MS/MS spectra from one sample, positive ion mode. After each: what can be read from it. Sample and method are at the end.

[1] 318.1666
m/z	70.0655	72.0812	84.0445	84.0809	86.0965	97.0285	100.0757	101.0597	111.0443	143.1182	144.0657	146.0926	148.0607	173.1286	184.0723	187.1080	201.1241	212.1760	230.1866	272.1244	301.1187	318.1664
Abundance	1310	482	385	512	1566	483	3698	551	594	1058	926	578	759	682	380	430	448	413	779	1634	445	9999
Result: Likely formula C13H23N3O6 ([M+H]+, ion C13H24N3O6+). A better scan would help confirm this. (p = 0.78). Retention 0.6 min.
Peaks:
- 70.0655: C4H8N+
- 72.0812: C4H10N+
- 84.0445: C4H6NO+
- 84.0809: C5H10N+
- 86.0965: C5H12N+
- 97.0285: C5H5O2+
- 100.0757: C5H10NO+
- 101.0597: C5H9O2+
- 111.0443: C6H7O2+
- 143.1182: C7H15N2O+
- 144.0657: C6H10NO3+
- 146.0926: C5H12N3O2+
- 148.0607: C5H10NO4+
- 173.1286: C8H17N2O2+
- 184.0723: C7H10N3O3+
- 187.1080: C8H15N2O3+
- 201.1241: C9H17N2O3+
- 212.1760: C11H22N3O+
- 230.1866: C11H24N3O2+ (loss of C2O4)
- 272.1244: C11H18N3O5+ (loss of C2H6O)
- 318.1664: C13H24N3O6+ precursor

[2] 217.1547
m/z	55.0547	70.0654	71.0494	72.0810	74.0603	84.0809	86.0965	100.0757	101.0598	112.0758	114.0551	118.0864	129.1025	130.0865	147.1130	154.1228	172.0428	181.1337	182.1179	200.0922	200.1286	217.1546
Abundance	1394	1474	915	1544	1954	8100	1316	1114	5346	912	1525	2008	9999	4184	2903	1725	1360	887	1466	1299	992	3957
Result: [M+H]+ of C10H20N2O3; a weak lead is Lys-C4:0, CCCC(=O)NC(CCCCN)C(=O)O or something close to it. Class: Carboxylic acids and derivatives. (p = 0.56). Retention 0.4 min.
Peaks:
- 55.0547: C4H7+
- 70.0654: C4H8N+
- 71.0494: C4H7O+
- 72.0810: C4H10N+
- 74.0603: C3H8NO+
- 84.0809: C5H10N+
- 86.0965: C5H12N+
- 100.0757: C5H10NO+
- 101.0598: C5H9O2+
- 112.0758: C6H10NO+
- 114.0551: C5H8NO2+
- 118.0864: C5H12NO2+ (loss of C5H9NO)
- 129.1025: C6H13N2O+ (loss of C4H8O2)
- 130.0865: C6H12NO2+ (loss of C4H9NO)
- 147.1130: C6H15N2O2+ (loss of C4H6O)
- 154.1228: C9H16NO+ (loss of CH5NO2)
- 181.1337: C10H17N2O+ (loss of 2 H2O)
- 182.1179: C10H16NO2+ (loss of H2O + NH3)
- 200.1286: C10H18NO3+ (loss of NH3)
- 217.1546: C10H21N2O3+ precursor

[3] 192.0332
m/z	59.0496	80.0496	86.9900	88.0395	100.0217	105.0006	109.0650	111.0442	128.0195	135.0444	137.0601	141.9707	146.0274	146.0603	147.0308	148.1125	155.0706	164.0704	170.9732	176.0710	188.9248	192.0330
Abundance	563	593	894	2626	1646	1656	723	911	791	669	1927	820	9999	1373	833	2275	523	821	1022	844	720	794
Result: Likely formula C6H9NO4S ([M+H]+, ion C6H10NO4S+). Class: Carboxylic acids and derivatives. (p = 0.73). Retention 0.7 min.
Possible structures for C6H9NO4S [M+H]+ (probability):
- 2-methyl-1,3-thiazolidine-2,4-dicarboxylic acid, CC1(C(=O)O)NC(C(=O)O)CS1 (0.14)
- not listed (0.86)
Peaks:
- 59.0496: C3H7O+
- 80.0496: C5H6N+
- 86.9900: C3H3OS+
- 88.0395: C3H6NO2+
- 100.0217: C4H6NS+ (loss of C2H4O4)
- 105.0006: C3H5O2S+ (loss of C3H5NO2)
- 111.0442: C6H7O2+ (loss of H3NO2S)
- 146.0274: C5H8NO2S+ (loss of CH2O2)
- 192.0330: C6H10NO4S+ precursor

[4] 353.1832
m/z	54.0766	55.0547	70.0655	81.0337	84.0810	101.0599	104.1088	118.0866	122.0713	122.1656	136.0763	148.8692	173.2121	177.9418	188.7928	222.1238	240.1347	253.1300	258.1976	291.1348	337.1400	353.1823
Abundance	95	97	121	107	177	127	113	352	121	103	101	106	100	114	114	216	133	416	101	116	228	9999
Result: Low-mass fragments fit 136.0763 C8H10NO+, 122.0713 C6H8N3+, 118.0866 C5H12NO2+, 101.0599 C5H9O2+, 84.0810 C5H10N+, 81.0337 C5H5O+, 70.0655 C4H8N+, 55.0547 C4H7+. Often a marker: 136.0763 (tyrosine immonium), 84.0810 (lysine or pipecolate immonium), 70.0655 (proline immonium); isomers are possible. Retention 1.0 min.

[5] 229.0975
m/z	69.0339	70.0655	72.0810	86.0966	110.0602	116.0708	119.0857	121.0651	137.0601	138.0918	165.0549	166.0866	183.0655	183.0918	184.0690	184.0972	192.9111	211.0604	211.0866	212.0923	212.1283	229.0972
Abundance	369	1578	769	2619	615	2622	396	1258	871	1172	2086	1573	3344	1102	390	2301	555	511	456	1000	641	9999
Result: Ion formula probably C13H13N2O2+. This ion alone may not settle the call. Retention 1.5 min.

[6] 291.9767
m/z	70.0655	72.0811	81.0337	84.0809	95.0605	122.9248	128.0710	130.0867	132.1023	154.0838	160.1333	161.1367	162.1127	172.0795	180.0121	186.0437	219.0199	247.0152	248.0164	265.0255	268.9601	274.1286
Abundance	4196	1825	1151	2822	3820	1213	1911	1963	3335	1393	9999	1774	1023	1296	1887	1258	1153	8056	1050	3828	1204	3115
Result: Low-mass fragments fit 84.0809 C5H10N+, 81.0337 C5H5O+, 72.0811 C4H10N+, 70.0655 C4H8N+. Often a marker: 84.0809 (lysine or pipecolate immonium), 70.0655 (proline immonium); isomers are possible. Retention 0.2 min.

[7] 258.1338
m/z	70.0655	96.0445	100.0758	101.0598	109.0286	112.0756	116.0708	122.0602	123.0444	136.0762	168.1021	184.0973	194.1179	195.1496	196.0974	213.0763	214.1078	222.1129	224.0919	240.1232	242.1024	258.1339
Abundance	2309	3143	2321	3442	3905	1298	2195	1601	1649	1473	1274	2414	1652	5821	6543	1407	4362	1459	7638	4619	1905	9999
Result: Likely formula C12H19NO5 ([M+H]+, ion C12H20NO5+). (p = 0.90). Retention 1.1 min.
Peaks:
- 70.0655: C4H8N+
- 96.0445: C5H6NO+
- 100.0758: C5H10NO+
- 101.0598: C5H9O2+
- 109.0286: C6H5O2+
- 112.0756: C6H10NO+
- 116.0708: C5H10NO2+
- 122.0602: C7H8NO+
- 123.0444: C7H7O2+
- 136.0762: C8H10NO+
- 168.1021: C9H14NO2+ (loss of C3H6O3)
- 184.0973: C9H14NO3+ (loss of C3H6O2)
- 194.1179: C11H16NO2+ (loss of CH2O2 + H2O)
- 196.0974: C10H14NO3+ (loss of C2H6O2)
- 213.0763: C10H13O5+ (loss of C2H7N)
- 214.1078: C10H16NO4+ (loss of C2H4O)
- 222.1129: C12H16NO3+ (loss of 2 H2O)
- 224.0919: C11H14NO4+ (loss of CH6O)
- 240.1232: C12H18NO4+ (loss of H2O)
- 242.1024: C11H16NO5+ (loss of CH4)
- 258.1339: C12H20NO5+ precursor

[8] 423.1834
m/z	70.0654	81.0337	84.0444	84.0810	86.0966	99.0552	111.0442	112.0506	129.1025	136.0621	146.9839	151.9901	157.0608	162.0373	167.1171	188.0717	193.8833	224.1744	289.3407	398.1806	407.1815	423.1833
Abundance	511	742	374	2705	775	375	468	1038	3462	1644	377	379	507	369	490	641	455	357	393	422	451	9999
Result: Low-mass fragments fit 157.0608 C6H9N2O3+, 136.0621 C5H6N5+, 129.1025 C6H13N2O+, 112.0506 C4H6N3O+, 111.0442 C6H7O2+, 99.0552 C4H7N2O+, 86.0966 C5H12N+, 84.0810 C5H10N+, 84.0444 C4H6NO+, 81.0337 C5H5O+, 70.0654 C4H8N+. Often a marker: 136.0621 (protonated adenine), 86.0966 (leucine or isoleucine immonium), 84.0810 (lysine or pipecolate immonium); isomers are possible. Retention 1.1 min.

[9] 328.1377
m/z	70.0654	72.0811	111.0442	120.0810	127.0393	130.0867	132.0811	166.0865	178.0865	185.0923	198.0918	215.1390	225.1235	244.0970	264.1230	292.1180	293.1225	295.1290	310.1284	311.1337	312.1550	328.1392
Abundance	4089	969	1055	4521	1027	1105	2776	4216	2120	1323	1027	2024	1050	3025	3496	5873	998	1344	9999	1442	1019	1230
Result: Ion formula probably C15H22NO7+. A better scan would help confirm this. (p = 0.54). Retention 0.5 min.
Peaks:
- 70.0654: C4H8N+
- 72.0811: C4H10N+
- 111.0442: C6H7O2+
- 120.0810: C8H10N+
- 127.0393: C6H7O3+
- 130.0867: C6H12NO2+
- 132.0811: C9H10N+
- 166.0865: C9H12NO2+
- 178.0865: C10H12NO2+
- 198.0918: C13H12NO+
- 244.0970: C14H14NO3+ (loss of CH8O4)
- 264.1230: C14H18NO4+ (loss of CH2O2 + H2O)
- 292.1180: C15H18NO5+ (loss of 2 H2O)
- 310.1284: C15H20NO6+ (loss of H2O)
- 328.1392: C15H22NO7+ precursor

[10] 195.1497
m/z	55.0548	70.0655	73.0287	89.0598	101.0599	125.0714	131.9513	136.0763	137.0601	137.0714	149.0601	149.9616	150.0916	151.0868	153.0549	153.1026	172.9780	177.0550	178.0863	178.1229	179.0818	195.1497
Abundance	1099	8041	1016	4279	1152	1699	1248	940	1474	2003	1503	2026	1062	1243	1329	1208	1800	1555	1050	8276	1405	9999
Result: Ion formula probably C11H19N2O+. This ion alone may not settle the call. (p = 0.50). Retention 1.2 min.
Peaks:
- 55.0548: C4H7+
- 70.0655: C4H8N+
- 125.0714: C6H9N2O+ (loss of C5H10)
- 136.0763: C8H10NO+ (loss of C3H9N)
- 137.0714: C7H9N2O+ (loss of C4H10)
- 150.0916: C9H12NO+ (loss of C2H7N)
- 151.0868: C8H11N2O+ (loss of C3H8)
- 153.1026: C8H13N2O+ (loss of C3H6)
- 178.1229: C11H16NO+ (loss of NH3)
- 195.1497: C11H19N2O+ precursor

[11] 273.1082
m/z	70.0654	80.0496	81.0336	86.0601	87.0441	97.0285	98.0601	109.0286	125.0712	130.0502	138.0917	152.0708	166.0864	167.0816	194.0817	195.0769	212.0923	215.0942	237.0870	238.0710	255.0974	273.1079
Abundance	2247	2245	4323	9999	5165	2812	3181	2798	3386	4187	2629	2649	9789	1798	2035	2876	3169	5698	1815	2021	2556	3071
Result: Likely formula C11H16N2O6 ([M+H]+, ion C11H17N2O6+). (p = 0.84). Retention 0.3 min.
Peaks:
- 70.0654: C4H8N+
- 80.0496: C5H6N+
- 81.0336: C5H5O+
- 86.0601: C4H8NO+
- 87.0441: C4H7O2+
- 97.0285: C5H5O2+
- 98.0601: C5H8NO+
- 109.0286: C6H5O2+
- 125.0712: C6H9N2O+
- 130.0502: C5H8NO3+
- 138.0917: C8H12NO+
- 152.0708: C8H10NO2+
- 166.0864: C9H12NO2+
- 167.0816: C8H11N2O2+
- 194.0817: C10H12NO3+ (loss of CH5NO3)
- 195.0769: C9H11N2O3+ (loss of C2H6O3)
- 212.0923: C10H14NO4+ (loss of CH3NO2)
- 237.0870: C11H13N2O4+ (loss of 2 H2O)
- 238.0710: C11H12NO5+ (loss of H2O + NH3)
- 255.0974: C11H15N2O5+ (loss of H2O)
- 273.1079: C11H17N2O6+ precursor

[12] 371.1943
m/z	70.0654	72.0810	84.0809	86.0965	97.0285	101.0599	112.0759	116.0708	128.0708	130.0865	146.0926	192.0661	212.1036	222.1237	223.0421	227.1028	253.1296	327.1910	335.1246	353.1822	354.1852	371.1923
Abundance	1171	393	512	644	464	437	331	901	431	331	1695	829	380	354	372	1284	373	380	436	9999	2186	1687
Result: Low-mass fragments fit 146.0926 C5H12N3O2+, 116.0708 C5H10NO2+, 86.0965 C5H12N+, 84.0809 C5H10N+, 70.0654 C4H8N+. Retention 0.6 min.

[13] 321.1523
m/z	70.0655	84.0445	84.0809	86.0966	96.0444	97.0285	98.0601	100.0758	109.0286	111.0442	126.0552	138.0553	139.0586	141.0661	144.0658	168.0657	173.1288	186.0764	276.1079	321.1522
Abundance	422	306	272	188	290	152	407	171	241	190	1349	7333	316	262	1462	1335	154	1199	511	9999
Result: Ion formula probably C13H22N4NaO4+. This ion alone may not settle the call. (p = 0.63). Retention 0.5 min.
Peaks:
- 70.0655: C4H8N+
- 84.0445: C4H6NO+
- 98.0601: C5H8NO+
- 126.0552: C6H8NO2+
- 138.0553: C7H8NO2+
- 144.0658: C6H10NO3+
- 168.0657: C8H10NO3+
- 186.0764: C8H12NO4+
- 321.1522: C13H22N4NaO4+ precursor

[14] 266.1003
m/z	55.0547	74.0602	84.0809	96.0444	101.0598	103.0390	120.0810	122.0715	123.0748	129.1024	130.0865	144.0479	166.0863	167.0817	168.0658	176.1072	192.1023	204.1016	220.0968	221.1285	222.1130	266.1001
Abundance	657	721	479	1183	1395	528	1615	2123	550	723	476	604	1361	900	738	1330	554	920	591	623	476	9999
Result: Ion formula probably C11H17NNaO5+. This ion alone may not settle the call. (p = 0.82). Retention 1.1 min.
Peaks:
- 55.0547: C4H7+
- 74.0602: C3H8NO+
- 84.0809: C5H10N+
- 96.0444: C5H6NO+
- 101.0598: C5H9O2+
- 103.0390: C4H7O3+
- 120.0810: C8H10N+
- 130.0865: C6H12NO2+
- 166.0863: C9H12NO2+
- 168.0658: C8H10NO3+ (loss of C3H7NaO2)
- 192.1023: C11H14NO2+ (loss of H3NaO3)
- 266.1001: C11H17NNaO5+ precursor

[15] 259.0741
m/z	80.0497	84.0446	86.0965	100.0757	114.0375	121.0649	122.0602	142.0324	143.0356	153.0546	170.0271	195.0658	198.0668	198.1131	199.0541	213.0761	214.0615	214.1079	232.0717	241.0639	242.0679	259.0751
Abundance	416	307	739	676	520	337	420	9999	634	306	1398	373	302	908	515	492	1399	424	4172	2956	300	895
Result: Likely formula C10H14N2O4S ([M+H]+, ion C10H15N2O4S+). A better scan would help confirm this. (p = 0.73). Retention 1.4 min.
Peaks:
- 80.0497: C5H6N+
- 86.0965: C5H12N+
- 100.0757: C5H10NO+
- 114.0375: C5H8NS+
- 122.0602: C7H8NO+
- 142.0324: C6H8NOS+
- 170.0271: C7H8NO2S+ (loss of C3H7NO2)
- 199.0541: C8H11N2O2S+ (loss of C2H4O2)
- 241.0639: C10H13N2O3S+ (loss of H2O)
- 259.0751: C10H15N2O4S+ precursor
